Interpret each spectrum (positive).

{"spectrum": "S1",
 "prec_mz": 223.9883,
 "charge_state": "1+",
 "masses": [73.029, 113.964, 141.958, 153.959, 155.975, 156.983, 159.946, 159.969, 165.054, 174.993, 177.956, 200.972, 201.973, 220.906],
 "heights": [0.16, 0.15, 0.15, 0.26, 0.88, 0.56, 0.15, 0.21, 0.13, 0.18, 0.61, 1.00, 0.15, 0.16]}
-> Likely inorganic or metal-containing ion. Estimated probability 0.80. Retention time: 0.0 min.

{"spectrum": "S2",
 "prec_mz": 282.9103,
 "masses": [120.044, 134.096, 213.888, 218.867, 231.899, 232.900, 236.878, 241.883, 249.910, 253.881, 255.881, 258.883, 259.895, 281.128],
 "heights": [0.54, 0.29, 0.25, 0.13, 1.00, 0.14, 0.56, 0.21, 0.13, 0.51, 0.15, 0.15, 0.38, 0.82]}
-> Likely inorganic or metal-containing ion. Estimated probability 0.80. Retention time: 0.1 min.

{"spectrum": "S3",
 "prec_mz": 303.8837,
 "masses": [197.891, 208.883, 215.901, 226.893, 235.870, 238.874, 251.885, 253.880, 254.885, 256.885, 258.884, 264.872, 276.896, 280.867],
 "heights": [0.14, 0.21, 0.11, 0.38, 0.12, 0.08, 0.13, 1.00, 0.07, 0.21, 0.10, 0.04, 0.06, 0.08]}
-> Likely inorganic or metal-containing ion. Estimated probability 0.80. Retention time: 0.1 min.

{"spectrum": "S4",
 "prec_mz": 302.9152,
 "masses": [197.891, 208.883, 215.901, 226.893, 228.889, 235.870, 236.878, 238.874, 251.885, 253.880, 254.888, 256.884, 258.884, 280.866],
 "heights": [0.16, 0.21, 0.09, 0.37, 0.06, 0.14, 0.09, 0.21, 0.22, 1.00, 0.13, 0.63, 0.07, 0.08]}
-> Likely inorganic or metal-containing ion. Estimated probability 0.80. Retention time: 0.2 min.

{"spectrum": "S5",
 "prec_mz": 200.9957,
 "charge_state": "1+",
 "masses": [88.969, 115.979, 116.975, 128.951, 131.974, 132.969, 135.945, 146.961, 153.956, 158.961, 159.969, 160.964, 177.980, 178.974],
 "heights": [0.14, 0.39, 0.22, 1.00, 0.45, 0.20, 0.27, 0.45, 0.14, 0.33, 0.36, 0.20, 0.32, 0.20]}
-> Likely inorganic or metal-containing ion. Estimated probability 0.80. Retention time: 0.3 min.

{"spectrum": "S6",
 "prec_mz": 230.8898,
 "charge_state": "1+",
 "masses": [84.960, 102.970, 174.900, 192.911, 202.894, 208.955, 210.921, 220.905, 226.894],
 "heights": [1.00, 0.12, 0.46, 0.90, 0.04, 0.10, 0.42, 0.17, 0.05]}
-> Likely inorganic or metal-containing ion. Estimated probability 0.80. Retention time: 0.4 min.

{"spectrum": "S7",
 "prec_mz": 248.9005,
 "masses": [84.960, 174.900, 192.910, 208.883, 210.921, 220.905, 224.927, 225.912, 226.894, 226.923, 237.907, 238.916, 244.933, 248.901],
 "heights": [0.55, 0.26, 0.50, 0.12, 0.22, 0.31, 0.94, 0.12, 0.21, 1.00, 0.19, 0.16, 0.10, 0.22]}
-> Likely inorganic or metal-containing ion. Estimated probability 0.80. Retention time: 0.4 min.

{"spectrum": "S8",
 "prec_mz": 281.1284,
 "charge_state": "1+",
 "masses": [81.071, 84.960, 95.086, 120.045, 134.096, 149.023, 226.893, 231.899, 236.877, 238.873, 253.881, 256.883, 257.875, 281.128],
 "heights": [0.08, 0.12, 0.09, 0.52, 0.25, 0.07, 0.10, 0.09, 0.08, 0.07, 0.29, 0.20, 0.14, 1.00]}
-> Likely cyclopeptine, CN1C(=O)c2ccccc2NC(=O)C1Cc1ccccc1 or a close isomer (C17H16N2O2, [M+H]+). Retention time: 0.4 min.

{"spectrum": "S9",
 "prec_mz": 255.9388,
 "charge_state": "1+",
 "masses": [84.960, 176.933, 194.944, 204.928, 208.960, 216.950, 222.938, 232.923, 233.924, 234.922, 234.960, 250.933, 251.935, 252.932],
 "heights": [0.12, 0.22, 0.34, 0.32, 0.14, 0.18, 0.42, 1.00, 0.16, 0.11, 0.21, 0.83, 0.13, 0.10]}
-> Likely inorganic or metal-containing ion. Estimated probability 0.80. Retention time: 0.5 min.

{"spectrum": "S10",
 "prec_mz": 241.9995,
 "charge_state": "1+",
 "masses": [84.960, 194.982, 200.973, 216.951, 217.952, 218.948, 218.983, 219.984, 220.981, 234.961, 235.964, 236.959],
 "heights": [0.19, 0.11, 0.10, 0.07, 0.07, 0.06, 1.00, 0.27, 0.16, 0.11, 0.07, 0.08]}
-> Likely inorganic or metal-containing ion. Estimated probability 0.80. Retention time: 0.5 min.

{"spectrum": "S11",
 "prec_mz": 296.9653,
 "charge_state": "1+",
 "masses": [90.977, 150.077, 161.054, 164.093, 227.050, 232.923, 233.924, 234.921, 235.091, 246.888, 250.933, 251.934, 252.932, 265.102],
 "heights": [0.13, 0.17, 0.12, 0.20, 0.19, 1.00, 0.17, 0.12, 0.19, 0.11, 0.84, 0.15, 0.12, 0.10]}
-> Likely inorganic or metal-containing ion. This scan alone may not settle the call. Estimated probability 0.78. Retention time: 0.5 min.

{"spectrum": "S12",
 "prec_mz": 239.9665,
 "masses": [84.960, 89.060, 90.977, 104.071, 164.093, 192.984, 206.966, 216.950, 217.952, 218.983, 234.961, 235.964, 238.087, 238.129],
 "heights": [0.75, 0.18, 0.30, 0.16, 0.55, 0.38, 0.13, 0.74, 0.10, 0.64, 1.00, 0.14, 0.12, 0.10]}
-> Likely inorganic or metal-containing ion. Estimated probability 0.80. Retention time: 0.5 min.

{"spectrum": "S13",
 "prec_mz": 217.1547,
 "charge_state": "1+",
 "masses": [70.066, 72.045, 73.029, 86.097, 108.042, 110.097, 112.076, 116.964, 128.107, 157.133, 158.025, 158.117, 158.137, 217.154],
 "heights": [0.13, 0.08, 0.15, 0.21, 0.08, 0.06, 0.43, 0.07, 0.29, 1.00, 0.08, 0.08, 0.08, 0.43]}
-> Tentative formulas, best first: C10H21N2O3+ (49% of fragment height). If right, neutral C10H20N2O3, [M+H]+. Under C10H21N2O3+: peaks explained: 158.117 C8H16NO2+, 157.133 C8H17N2O+, 128.107 C7H14NO+, 112.076 C6H10NO+, 110.097 C7H12N+, 86.097 C5H12N+, 73.029 C3H5O2+, 72.045 C3H6NO+, 70.066 C4H8N+. Neutral losses: C2H4O2 to 157.133. Retention time: 0.6 min.

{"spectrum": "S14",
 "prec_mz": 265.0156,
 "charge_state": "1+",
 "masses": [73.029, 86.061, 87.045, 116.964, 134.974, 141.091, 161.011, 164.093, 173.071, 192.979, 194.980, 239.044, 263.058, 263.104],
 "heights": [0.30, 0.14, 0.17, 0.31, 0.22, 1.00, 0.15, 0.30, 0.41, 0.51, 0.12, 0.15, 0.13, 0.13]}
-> Likely inorganic or metal-containing ion. This scan alone may not settle the call. Estimated probability 0.78. Retention time: 0.6 min.

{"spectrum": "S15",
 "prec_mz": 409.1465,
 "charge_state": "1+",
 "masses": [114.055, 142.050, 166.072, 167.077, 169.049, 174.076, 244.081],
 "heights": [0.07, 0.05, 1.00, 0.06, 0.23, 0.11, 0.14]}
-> Tentative formulas, best first: C16H21N6O7+ (82% of fragment height). Small ions: 166.072 C6H8N5O+, 142.050 C6H8NO3+, 114.055 C5H8NO2+. Retention time: 0.6 min.

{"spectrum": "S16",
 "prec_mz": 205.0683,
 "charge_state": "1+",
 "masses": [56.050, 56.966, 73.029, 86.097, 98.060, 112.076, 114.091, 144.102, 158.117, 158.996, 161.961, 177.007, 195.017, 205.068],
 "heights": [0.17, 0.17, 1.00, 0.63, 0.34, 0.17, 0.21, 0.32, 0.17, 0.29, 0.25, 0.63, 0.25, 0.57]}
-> Small ions: 112.076 C6H10NO+, 98.060 C5H8NO+. Retention time: 0.6 min.

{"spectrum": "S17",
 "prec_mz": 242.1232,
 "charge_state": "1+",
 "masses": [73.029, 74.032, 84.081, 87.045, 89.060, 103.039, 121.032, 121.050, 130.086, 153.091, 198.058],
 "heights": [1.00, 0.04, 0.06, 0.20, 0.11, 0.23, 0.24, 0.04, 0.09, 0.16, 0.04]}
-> C8H20NO7+; most likely C8H16O7 as [M+NH4]+. No structure assigned. Estimated probability 0.82. Retention time: 0.7 min.
Fragment ions: 73.029 C3H5O2+ | 87.045 C4H7O2+ | 89.060 C4H9O2+ | 103.039 C4H7O3+ | 121.050 C4H9O4+

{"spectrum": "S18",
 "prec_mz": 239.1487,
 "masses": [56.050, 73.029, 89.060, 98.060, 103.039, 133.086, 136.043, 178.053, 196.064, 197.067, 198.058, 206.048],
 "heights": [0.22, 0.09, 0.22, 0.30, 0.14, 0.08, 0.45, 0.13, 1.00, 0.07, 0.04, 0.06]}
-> Best ion formula, uncertain: C10H23O6+. This spectrum alone may not be enough to confirm it. Much of the strong signal is not assigned to this ion. Retention time: 0.8 min.

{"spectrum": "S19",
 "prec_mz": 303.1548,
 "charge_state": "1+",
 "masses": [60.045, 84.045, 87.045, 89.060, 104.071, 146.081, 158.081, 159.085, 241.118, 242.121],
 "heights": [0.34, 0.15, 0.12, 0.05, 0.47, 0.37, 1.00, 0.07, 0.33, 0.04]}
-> Best ion formula, uncertain: C13H23N2O6+. Estimated probability 0.76. Retention time: 0.8 min.
Fragment ions: 60.045 C2H6NO+ | 84.045 C4H6NO+ | 87.045 C4H7O2+ | 89.060 C4H9O2+ | 104.071 C4H10NO2+ | 146.081 C6H12NO3+ | 158.081 C7H12NO3+ | 241.118 C11H17N2O4+ (loss of C2H6O2)

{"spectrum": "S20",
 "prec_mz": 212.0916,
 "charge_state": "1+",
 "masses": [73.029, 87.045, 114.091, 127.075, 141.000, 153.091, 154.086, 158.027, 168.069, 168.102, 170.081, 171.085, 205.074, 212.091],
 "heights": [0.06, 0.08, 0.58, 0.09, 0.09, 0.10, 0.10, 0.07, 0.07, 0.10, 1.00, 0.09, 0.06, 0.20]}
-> C10H14NO4+; most likely C10H13NO4 as [M+H]+. No structure assigned. Estimated probability 0.81. Retention time: 0.9 min.
Fragment ions: 73.029 C3H5O2+ | 87.045 C4H7O2+ | 114.091 C6H12NO+ (loss of C4H2O3) | 127.075 C7H11O2+ (loss of C3H3NO2) | 153.091 C9H13O2+ (loss of CHNO2) | 154.086 C8H12NO2+ (loss of C2H2O2) | 168.102 C9H14NO2+ (loss of CO2) | 170.081 C8H12NO3+ (loss of C2H2O) | 212.091 C10H14NO4+ (precursor)

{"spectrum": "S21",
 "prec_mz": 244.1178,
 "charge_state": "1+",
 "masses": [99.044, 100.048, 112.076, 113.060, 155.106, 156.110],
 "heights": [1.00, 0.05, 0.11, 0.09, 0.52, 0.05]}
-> C11H18NO5+; most likely C11H17NO5 as [M+H]+. No structure assigned. Estimated probability 0.75. Retention time: 0.9 min.
Fragment ions: 99.044 C5H7O2+ | 112.076 C6H10NO+ | 113.060 C6H9O2+ | 155.106 C9H15O2+ (loss of C2H3NO3)

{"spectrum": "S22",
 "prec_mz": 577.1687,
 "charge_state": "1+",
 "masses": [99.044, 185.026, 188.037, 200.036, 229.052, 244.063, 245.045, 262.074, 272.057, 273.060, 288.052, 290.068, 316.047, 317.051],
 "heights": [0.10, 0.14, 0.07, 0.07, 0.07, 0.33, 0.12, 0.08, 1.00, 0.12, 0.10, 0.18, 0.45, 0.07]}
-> Small ions: 99.044 C5H7O2+. Retention time: 0.9 min.

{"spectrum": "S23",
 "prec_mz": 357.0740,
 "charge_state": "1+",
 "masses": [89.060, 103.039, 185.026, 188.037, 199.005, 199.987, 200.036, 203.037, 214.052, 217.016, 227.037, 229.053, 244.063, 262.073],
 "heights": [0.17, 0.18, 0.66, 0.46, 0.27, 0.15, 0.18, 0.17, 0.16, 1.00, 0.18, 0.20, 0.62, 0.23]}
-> Small ions: 103.039 C4H7O3+, 89.060 C4H9O2+. Often a marker: 89.060 (polyethylene glycol unit); isomers are possible. Retention time: 0.9 min.

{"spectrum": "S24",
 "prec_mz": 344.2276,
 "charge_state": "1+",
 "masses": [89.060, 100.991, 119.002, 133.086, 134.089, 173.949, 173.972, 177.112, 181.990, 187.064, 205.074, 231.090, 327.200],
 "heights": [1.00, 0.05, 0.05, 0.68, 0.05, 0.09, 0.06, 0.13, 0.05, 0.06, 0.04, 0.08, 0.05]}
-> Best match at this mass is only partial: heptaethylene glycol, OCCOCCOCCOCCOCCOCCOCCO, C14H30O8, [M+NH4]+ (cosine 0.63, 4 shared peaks). Small ions: 133.086 C6H13O3+, 89.060 C4H9O2+. Often a marker: 133.086 (polyethylene glycol unit), 89.060 (polyethylene glycol unit); isomers are possible. Retention time: 1.0 min.

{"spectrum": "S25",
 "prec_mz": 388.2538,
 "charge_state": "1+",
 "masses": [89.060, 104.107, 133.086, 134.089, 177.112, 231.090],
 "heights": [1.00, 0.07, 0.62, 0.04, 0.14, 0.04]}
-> Likely Octaethylene glycol, OCCOCCOCCOCCOCCOCCOCCOCCO (C16H34O9, [M+NH4]+). Class: Organooxygen compounds. Estimated probability 0.89. Retention time: 1.0 min.
Candidates for C16H34O9 [M+NH4]+, with the chance of each: Octaethylene glycol, OCCOCCOCCOCCOCCOCCOCCOCCO 0.89 | none of these 0.11
Fragment ions: 89.060 C4H9O2+ | 133.086 C6H13O3+ | 177.112 C8H17O4+

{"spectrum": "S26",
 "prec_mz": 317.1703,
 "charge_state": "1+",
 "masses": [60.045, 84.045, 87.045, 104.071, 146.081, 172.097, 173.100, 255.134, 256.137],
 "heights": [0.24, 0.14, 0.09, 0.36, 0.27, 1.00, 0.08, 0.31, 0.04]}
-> Best ion formula, uncertain: C14H25N2O6+. Estimated probability 0.83. Retention time: 1.0 min.
Fragment ions: 60.045 C2H6NO+ | 84.045 C4H6NO+ | 87.045 C4H7O2+ | 104.071 C4H10NO2+ | 146.081 C6H12NO3+ | 172.097 C8H14NO3+ | 255.134 C12H19N2O4+ (loss of C2H6O2)

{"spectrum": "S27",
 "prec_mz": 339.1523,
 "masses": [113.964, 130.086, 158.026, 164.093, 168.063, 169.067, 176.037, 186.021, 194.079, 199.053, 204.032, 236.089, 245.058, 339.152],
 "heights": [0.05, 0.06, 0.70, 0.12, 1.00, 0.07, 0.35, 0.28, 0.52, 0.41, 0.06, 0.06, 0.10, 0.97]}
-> Best ion formula, uncertain: C14H24N2NaO6+. Another ion of the same compound would help confirm this. Retention time: 1.1 min.

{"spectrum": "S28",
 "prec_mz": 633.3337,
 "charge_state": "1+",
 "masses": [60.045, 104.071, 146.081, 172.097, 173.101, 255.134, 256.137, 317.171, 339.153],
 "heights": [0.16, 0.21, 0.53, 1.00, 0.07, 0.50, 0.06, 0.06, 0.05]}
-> Small ions: 172.097 C8H14NO3+, 146.081 C6H12NO3+, 104.071 C4H10NO2+. Retention time: 1.1 min.

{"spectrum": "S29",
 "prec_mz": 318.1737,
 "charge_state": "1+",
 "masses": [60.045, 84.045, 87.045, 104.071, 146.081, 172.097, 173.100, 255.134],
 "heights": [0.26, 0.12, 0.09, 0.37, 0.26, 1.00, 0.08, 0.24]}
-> Best ion formula, uncertain: C14H25N2O6+. The selected precursor is its M+1 isotope peak. Estimated probability 0.79. Retention time: 1.2 min.

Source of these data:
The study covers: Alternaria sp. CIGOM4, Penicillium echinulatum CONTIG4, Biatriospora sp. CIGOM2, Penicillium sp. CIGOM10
Mass spectrometer: Q Exactive Plus
Extract: methanol-chloroform 1:1, defatted with hexane
Material: fungal solid rice culture extract
Dataset: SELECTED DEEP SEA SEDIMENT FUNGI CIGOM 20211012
